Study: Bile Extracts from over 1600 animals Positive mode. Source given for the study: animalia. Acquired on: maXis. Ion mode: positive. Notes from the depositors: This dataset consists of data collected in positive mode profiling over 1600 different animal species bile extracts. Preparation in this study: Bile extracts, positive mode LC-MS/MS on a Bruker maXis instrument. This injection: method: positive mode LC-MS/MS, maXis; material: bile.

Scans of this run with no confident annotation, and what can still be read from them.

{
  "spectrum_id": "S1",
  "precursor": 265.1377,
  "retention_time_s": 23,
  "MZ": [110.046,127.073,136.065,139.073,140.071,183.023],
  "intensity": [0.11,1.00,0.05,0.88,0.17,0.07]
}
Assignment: Likely Nc1nc(N)nc(NCNc2nc(N)nc(N)n2)n1 (C7H12N12, [M+H]+).
Ranked candidates for C7H12N12 [M+H]+: Nc1nc(N)nc(NCNc2nc(N)nc(N)n2)n1: 0.71; something else: 0.29

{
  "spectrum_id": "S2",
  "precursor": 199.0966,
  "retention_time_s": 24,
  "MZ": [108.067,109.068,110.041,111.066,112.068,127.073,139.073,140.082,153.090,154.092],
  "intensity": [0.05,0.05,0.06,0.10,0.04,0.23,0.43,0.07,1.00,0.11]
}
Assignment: Ion formula probably C10H15O4+.
Peaks: m/z 153.090 C9H13O2+

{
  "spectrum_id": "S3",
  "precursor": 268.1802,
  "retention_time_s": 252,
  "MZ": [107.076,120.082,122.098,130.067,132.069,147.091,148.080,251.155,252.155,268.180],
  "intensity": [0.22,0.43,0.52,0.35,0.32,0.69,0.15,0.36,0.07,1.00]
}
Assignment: Ion C17H22N3+, likely [M+H]+ of C17H21N3; structure open. A better scan would help confirm this.
Peaks: m/z 268.180 precursor; m/z 251.155 C17H19N2+; m/z 147.091 C9H11N2+; m/z 122.098 C8H12N+; m/z 120.082 C8H10N+

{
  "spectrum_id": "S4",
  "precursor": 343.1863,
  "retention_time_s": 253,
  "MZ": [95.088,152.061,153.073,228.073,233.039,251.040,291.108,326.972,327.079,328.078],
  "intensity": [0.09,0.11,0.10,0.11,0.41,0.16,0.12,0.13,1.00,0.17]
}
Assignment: Ion formula C19H28NaO4+; adduct and structure open. This ion alone may not settle the call. Some main peaks are unassigned, so the spectrum may be mixed.

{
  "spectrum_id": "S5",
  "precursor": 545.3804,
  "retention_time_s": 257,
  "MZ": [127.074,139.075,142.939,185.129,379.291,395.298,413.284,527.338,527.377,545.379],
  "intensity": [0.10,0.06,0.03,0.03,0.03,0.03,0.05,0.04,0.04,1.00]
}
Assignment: No annotation.

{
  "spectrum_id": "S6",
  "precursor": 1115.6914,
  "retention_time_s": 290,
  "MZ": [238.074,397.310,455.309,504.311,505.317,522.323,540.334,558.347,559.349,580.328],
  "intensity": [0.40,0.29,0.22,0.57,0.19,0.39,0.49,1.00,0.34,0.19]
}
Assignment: Ion formula probably C58H103N2O14S2+. Some main peaks are unassigned, so the spectrum may be mixed.

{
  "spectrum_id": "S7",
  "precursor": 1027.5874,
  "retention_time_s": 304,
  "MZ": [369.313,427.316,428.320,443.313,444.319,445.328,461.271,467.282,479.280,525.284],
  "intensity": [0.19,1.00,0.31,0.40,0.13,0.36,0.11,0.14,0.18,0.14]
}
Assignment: Ion formula probably C52H92NaO14S2+. This ion alone may not settle the call.

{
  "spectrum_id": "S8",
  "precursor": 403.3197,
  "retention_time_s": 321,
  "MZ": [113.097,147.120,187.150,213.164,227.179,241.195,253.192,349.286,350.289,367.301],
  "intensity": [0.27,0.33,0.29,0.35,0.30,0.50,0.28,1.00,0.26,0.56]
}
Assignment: [M+H-2H2O]+ of C26H46O5; a weak lead is CC(CCC(O)CCO)C1CCC2C3C(O)CC4CC(O)CCC4(C)C3CC(O)C12C or something close to it. Class: Steroids and steroid derivatives.
Peaks: m/z 367.301 C26H39O+; m/z 349.286 C26H37+; m/z 241.195 C18H25+; m/z 227.179 C17H23+; m/z 213.164 C16H21+; m/z 113.097 C7H13O+

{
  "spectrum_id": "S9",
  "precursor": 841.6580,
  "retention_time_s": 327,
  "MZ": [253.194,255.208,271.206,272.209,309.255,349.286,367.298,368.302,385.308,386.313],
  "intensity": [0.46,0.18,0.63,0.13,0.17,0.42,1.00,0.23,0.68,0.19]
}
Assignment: Ion formula probably C52H89O8+.
Peaks: m/z 385.308 C26H41O2+; m/z 367.298 C26H39O+; m/z 349.286 C26H37+; m/z 309.255 C23H33+; m/z 271.206 C19H27O+; m/z 255.208 C19H27+; m/z 253.194 C19H25+
Ranked candidates for C26H44O4 [2M+H]+: CCC(=O)CCC(C)C1CCC2C3C(O)CC4CC(O)CCC4(C)C3CC(O)C12C: 0.30; something else: 0.70

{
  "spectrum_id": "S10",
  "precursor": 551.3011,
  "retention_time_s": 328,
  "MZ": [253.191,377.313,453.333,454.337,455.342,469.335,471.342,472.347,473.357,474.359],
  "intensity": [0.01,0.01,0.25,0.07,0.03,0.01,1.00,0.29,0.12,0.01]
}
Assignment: Ion C28H48NaO7S+, likely [M+Na]+ of C28H48O7S; structure open. Class: Steroids and steroid derivatives. A better scan would help confirm this.
Peaks: m/z 471.342 C28H48NaO4+; m/z 453.333 C28H46NaO3+

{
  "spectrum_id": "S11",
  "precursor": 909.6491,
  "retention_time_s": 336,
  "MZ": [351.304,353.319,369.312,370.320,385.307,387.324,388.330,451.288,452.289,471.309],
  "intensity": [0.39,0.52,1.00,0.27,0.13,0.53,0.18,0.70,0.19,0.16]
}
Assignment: Ion formula probably C54H89N2O9+. This ion alone may not settle the call.
Peaks: m/z 451.288 C22H43O9+; m/z 353.319 C26H41+; m/z 351.304 C26H39+

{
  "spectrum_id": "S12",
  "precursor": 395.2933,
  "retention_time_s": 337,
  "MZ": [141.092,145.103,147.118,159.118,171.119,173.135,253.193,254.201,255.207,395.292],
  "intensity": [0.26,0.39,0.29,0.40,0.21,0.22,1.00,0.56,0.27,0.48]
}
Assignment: Ion formula probably C27H39O2+. Possibly formed in the source.
Peaks: m/z 395.292 precursor; m/z 253.193 C19H25+; m/z 159.118 C12H15+; m/z 147.118 C11H15+; m/z 141.092 C8H13O2+

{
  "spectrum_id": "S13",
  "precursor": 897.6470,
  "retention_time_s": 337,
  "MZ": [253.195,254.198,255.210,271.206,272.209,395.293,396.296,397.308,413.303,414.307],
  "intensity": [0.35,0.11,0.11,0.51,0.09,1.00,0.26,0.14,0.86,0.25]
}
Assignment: Ion formula probably C54H89O10+. Class: Steroids and steroid derivatives.
Peaks: m/z 413.303 C27H41O3+; m/z 397.308 C27H41O2+; m/z 395.293 C27H39O2+; m/z 271.206 C19H27O+; m/z 255.210 C19H27+; m/z 253.195 C19H25+
Ranked candidates for C27H44O5 [2M+H]+: CC1CCC(C(C)C2CCC3C4C(O)CC5CC(O)CCC5(C)C4CC(O)C23C)OC1=O: 0.08; CC(=CCCC(C)C1CCC2C3C(O)CC4CC(O)CCC4(C)C3CC(O)C12C)C(=O)O: 0.07; something else: 0.85

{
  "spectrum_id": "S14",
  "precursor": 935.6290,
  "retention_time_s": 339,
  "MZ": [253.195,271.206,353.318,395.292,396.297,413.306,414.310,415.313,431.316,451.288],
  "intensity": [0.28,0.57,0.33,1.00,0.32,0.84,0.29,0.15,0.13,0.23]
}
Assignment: Ion formula probably C53H88N2NaO10+. This ion alone may not settle the call.
Peaks: m/z 271.206 C19H27O+; m/z 253.195 C19H25+

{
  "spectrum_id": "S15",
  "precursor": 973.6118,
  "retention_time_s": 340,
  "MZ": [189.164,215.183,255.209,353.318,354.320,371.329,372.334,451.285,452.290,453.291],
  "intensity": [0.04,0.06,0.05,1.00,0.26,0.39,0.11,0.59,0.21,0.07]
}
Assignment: Ion formula probably C52H93O12S2+. This ion alone may not settle the call.
Peaks: m/z 371.329 C26H43O+; m/z 353.318 C26H41+; m/z 255.209 C19H27+; m/z 215.183 C13H27S+; m/z 189.164 C14H21+
